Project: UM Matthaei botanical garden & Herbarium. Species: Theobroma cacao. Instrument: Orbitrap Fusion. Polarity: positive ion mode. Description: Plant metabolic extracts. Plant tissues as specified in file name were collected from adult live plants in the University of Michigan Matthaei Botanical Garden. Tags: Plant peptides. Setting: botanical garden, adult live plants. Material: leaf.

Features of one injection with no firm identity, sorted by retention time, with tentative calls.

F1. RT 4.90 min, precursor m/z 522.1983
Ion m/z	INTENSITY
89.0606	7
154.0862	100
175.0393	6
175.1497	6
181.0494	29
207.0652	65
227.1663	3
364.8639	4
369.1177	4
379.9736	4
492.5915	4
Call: Tentative formulas, best first: C25H32NO11+, score 0.59. The first would be C25H28O11 as [M+NH4]+. Under C25H32NO11+: fragment formulas: 369.1177 C17H21O9+, 207.0652 C11H11O4+, 181.0494 C9H9O4+, 175.0393 C10H7O3+, 154.0862 C8H12NO2+, 89.0606 C4H9O2+.

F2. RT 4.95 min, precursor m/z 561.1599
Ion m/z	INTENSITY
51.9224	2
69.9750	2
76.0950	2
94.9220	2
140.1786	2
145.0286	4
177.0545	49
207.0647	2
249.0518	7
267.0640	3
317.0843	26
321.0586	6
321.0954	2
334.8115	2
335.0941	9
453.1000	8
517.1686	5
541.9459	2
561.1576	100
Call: Ion C25H30NaO13+, likely [M+Na]+ of C25H30O13; structure open. A better scan would help confirm this. (p = 0.92).
Fragment ions: 561.1576 precursor; 517.1686 C24H30NaO11+ loss of CO2; 453.1000 C18H22NaO12+; 321.0954 C14H18NaO7+; 321.0586 C13H14NaO8+; 317.0843 C11H18NaO9+; 267.0640 C14H12NaO4+; 249.0518 C14H10NaO3+; 207.0647 C11H11O4+; 177.0545 C10H9O3+; 145.0286 C9H5O2+
Candidates for C25H30O13 [M+Na]+, with the chance of each: O=C(OCc1ccccc1)c1c(O)cccc1OC1OC(COC2OCC(O)C(O)C2O)C(O)C(O)C1O (in silico) 14%; O=C(OCc1ccccc1)c1c(O)cccc1OC1OC(COC2OCC(O)(CO)C2O)C(O)C(O)C1O 7%; other 79%

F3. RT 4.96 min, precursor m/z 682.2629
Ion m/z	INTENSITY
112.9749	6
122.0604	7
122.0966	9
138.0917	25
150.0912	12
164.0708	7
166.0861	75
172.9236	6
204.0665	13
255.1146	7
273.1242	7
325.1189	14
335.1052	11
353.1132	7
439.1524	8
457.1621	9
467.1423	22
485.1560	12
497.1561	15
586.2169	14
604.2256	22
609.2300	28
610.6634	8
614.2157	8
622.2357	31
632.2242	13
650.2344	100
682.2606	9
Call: Small ions: 150.0912 C9H12NO+, 138.0917 C8H12NO+, 122.0966 C8H12N+, 122.0604 C7H8NO+.

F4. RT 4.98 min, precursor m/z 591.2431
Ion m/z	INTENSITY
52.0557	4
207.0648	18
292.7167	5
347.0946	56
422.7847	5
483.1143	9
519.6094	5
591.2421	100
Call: Ion C28H40NaO12+, likely [M+Na]+ of C28H40O12; structure open. Another ion of the same compound would help confirm this. (p = 0.72).
Fragment ions: 591.2421 precursor; 347.0946 C12H20NaO10+; 207.0648 C11H11O4+

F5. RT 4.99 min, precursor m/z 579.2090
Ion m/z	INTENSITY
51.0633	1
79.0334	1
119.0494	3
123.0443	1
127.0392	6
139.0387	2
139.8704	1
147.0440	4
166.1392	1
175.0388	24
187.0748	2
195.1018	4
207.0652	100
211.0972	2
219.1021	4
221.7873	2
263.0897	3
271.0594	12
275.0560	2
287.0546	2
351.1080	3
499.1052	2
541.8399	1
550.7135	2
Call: Tentative composition C28H35O13+. A better scan would help confirm this. (p = 0.83).
Fragment ions: 271.0594 C15H11O5+; 219.1021 C13H15O3+; 207.0652 C11H11O4+; 175.0388 C10H7O3+; 147.0440 C9H7O2+; 127.0392 C6H7O3+

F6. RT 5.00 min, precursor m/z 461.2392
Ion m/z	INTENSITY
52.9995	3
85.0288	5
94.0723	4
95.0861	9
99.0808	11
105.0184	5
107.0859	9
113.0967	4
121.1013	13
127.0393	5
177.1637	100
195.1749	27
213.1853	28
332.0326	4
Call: Ion C22H37O10+, likely [M+H]+ of C22H36O10; structure open. (p = 0.75).
Fragment ions: 213.1853 C13H25O2+; 195.1749 C13H23O+; 177.1637 C13H21+; 127.0393 C6H7O3+; 121.1013 C9H13+; 113.0967 C7H13O+; 107.0859 C8H11+; 105.0184 C3H5O4+; 99.0808 C6H11O+; 95.0861 C7H11+; 85.0288 C4H5O2+

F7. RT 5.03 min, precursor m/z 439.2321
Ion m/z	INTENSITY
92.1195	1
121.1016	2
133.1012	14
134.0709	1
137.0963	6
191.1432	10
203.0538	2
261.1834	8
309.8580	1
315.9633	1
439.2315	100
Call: Ion C21H36NaO8+, likely [M+Na]+ of C21H36O8; structure open. A better scan would help confirm this. (p = 0.74).
Fragment ions: 439.2315 precursor; 261.1834 C15H26NaO2+; 203.0538 C6H12NaO6+; 191.1432 C13H19O+; 137.0963 C9H13O+; 133.1012 C10H13+; 121.1016 C9H13+

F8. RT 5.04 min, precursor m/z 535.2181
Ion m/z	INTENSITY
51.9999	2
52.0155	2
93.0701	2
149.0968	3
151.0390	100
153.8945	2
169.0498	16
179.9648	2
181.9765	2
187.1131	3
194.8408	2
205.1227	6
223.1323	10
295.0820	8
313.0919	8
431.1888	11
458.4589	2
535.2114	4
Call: The ion is C27H35O11+. A better scan would help confirm this. (p = 0.92).
Fragment ions: 313.0919 C14H17O8+; 295.0820 C14H15O7+; 223.1323 C13H19O3+; 205.1227 C13H17O2+; 169.0498 C8H9O4+; 151.0390 C8H7O3+

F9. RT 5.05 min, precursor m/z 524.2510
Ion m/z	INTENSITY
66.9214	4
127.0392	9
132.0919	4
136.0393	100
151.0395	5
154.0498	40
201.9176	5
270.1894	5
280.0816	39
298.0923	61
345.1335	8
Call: Small ions: 154.0498 C7H8NO3+, 127.0392 C6H7O3+. Tentative formulas, best first: C26H38NO10+, score 0.20.

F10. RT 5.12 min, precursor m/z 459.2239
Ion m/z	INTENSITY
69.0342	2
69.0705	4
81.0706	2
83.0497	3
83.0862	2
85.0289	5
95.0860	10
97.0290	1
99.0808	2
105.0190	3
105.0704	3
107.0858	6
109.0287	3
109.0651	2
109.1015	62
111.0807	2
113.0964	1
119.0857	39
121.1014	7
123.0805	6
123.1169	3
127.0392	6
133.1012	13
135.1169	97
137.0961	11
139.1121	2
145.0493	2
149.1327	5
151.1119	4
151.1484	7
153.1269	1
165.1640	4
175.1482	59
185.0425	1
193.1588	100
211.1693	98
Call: Tentatively CC1=CC(=O)CC(C)(C)C1CCC(C)OC1OC(COC(=O)CC(=O)O)C(O)C(O)C1O or a related isomer (C22H34O10, [M+H]+). Class: Fatty Acyls. (p = 0.70).
Fragment ions: 211.1693 C13H23O2+; 193.1588 C13H21O+; 175.1482 C13H19+; 151.1484 C11H19+; 149.1327 C11H17+; 137.0961 C9H13O+; 135.1169 C10H15+; 133.1012 C10H13+; 127.0392 C6H7O3+; 123.0805 C8H11O+; 121.1014 C9H13+; 119.0857 C9H11+; 109.1015 C8H13+; 107.0858 C8H11+; 95.0860 C7H11+; 85.0289 C4H5O2+
Candidates for C22H34O10 [M+H]+, with the chance of each: CC1=CC(=O)CC(C)(C)C1CCC(C)OC1OC(COC(=O)CC(=O)O)C(O)C(O)C1O 70%; other 30%

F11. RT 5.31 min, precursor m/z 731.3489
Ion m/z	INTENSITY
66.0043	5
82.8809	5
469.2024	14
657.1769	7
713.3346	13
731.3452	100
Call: Tentative composition C33H56NaO16+. Another ion of the same compound would help confirm this.

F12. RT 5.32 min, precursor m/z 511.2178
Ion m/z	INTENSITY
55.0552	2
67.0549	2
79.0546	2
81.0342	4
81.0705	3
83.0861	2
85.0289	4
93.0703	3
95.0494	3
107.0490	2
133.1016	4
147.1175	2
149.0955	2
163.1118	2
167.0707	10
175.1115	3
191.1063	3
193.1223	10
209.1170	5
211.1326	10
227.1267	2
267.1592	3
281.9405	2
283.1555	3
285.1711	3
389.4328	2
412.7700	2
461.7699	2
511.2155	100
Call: Tentative composition C25H35O11+. (p = 0.83).
Fragment ions: 511.2155 precursor; 267.1592 C15H23O4+; 211.1326 C12H19O3+; 209.1170 C12H17O3+; 193.1223 C12H17O2+; 191.1063 C12H15O2+; 175.1115 C12H15O+; 167.0707 C9H11O3+; 163.1118 C11H15O+; 149.0955 C10H13O+; 147.1175 C11H15+; 133.1016 C10H13+; 107.0490 C7H7O+; 95.0494 C6H7O+; 93.0703 C7H9+; 85.0289 C4H5O2+; 83.0861 C6H11+; 81.0705 C6H9+; 81.0342 C5H5O+; 79.0546 C6H7+; 67.0549 C5H7+; 55.0552 C4H7+

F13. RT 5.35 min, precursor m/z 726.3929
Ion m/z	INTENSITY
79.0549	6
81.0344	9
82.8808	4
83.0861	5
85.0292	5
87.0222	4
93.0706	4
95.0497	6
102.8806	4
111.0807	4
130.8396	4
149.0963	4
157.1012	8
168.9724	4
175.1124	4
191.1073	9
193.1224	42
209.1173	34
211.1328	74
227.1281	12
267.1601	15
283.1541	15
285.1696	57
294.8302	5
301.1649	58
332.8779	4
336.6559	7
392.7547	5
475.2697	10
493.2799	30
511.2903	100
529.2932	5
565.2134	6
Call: Tentative composition C33H60NO16+. (p = 0.80).
Fragment ions: 301.1649 C15H25O6+; 285.1696 C15H25O5+; 283.1541 C15H23O5+; 267.1601 C15H23O4+; 227.1281 C12H19O4+; 211.1328 C12H19O3+; 209.1173 C12H17O3+; 193.1224 C12H17O2+; 191.1073 C12H15O2+; 157.1012 C12H13+; 111.0807 C7H11O+; 95.0497 C6H7O+; 93.0706 C7H9+; 85.0292 C4H5O2+; 83.0861 C6H11+; 81.0344 C5H5O+; 79.0549 C6H7+

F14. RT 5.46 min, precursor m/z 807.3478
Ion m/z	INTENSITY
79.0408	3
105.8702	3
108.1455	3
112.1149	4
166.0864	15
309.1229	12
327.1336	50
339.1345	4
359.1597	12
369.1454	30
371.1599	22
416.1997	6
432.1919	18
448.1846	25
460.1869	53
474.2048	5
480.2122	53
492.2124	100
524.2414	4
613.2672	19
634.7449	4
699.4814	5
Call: Tentatively C=CC1=C(C)C(Cc2[nH]c(C3c4[nH]c(Cc5[nH]c(C=O)c(C)c5CCOC5OC(CO)C(O)C(O)C5O)c(C)c4C(=O)C3C(=O)OC)c(CCC(=O)O)c2C)NC1=O or a related isomer (C41H50N4O13, [M+H]+). Class: Tetrapyrroles and derivatives. (p = 0.59).
Fragment ions: 613.2672 C34H37N4O7+; 492.2124 C27H30N3O6+; 480.2122 C26H30N3O6+; 460.1869 C26H26N3O5+; 448.1846 C22H28N2O8+•; 432.1919 C25H26N3O4+; 371.1599 C20H23N2O5+; 369.1454 C20H21N2O5+; 359.1597 C19H23N2O5+; 339.1345 C19H19N2O4+; 327.1336 C18H19N2O4+; 309.1229 C18H17N2O3+; 166.0864 C9H12NO2+
Candidates for C41H50N4O13 [M+H]+, with the chance of each: C=CC1=C(C)C(Cc2[nH]c(C3c4[nH]c(Cc5[nH]c(C=O)c(C)c5CCOC5OC(CO)C(O)C(O)C5O)c(C)c4C(=O)C3C(=O)OC)c(CCC(=O)O)c2C)NC1=O 59%; other 41%

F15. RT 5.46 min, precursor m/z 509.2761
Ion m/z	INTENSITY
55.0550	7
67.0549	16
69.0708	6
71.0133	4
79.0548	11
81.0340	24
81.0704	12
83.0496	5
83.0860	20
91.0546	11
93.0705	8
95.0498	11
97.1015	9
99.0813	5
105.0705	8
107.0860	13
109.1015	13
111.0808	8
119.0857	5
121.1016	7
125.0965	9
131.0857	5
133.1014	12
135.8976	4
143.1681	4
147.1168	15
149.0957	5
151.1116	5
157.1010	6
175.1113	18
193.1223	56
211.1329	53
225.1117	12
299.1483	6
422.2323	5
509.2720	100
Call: Small ions: 157.1010 C12H13+, 151.1116 C10H15O+, 149.0957 C10H13O+, 147.1168 C11H15+, 133.1014 C10H13+, 131.0857 C10H11+, 125.0965 C8H13O+, 121.1016 C9H13+, 119.0857 C9H11+, 111.0808 C7H11O+, 109.1015 C8H13+, 107.0860 C8H11+, 105.0705 C8H9+, 97.1015 C7H13+, 95.0498 C6H7O+, 93.0705 C7H9+, 91.0546 C7H7+, 83.0860 C6H11+, 83.0496 C5H7O+, 81.0704 C6H9+, 81.0340 C5H5O+, 79.0548 C6H7+, 71.0133 C3H3O2+. Commonly read as 91.0546 (benzyl or tropylium), though other structures fit. Tentative formulas, best first: C27H41O9+, score 0.42; C22H46NaO9S+, score 0.19; C28H37N4O5+, score 0.09.

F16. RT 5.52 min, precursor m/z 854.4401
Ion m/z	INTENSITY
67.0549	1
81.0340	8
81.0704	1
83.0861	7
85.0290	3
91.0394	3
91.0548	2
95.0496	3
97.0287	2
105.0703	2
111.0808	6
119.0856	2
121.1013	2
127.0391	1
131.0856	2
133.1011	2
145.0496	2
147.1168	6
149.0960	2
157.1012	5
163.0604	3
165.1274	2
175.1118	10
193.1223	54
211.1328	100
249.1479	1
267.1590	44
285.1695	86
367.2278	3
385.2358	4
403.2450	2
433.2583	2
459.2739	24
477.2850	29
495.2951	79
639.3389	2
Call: Tentative composition C39H68NO19+. (p = 0.68).
Fragment ions: 495.2951 C27H43O8+; 477.2850 C27H41O7+; 459.2739 C27H39O6+; 285.1695 C15H25O5+; 267.1590 C15H23O4+; 211.1328 C12H19O3+; 193.1223 C12H17O2+; 175.1118 C12H15O+; 157.1012 C12H13+; 147.1168 C11H15+; 111.0808 C7H11O+; 83.0861 C6H11+; 81.0340 C5H5O+
